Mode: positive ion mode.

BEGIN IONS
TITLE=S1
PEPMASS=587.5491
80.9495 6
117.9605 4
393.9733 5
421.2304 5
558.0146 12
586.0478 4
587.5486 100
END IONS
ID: The ion is C36H72N2NaO2+. This ion alone may not settle the call. RT 634 s.

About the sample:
Organism or sample type: Acinonyx jubatus
Acquired on: maXis
Study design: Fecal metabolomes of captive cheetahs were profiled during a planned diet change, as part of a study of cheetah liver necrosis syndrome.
Method: C18 UHPLC, maXis Q-TOF, positive mode
Treatment: diet transition phase 3
Material: feces
Extract: 50% methanol
Study: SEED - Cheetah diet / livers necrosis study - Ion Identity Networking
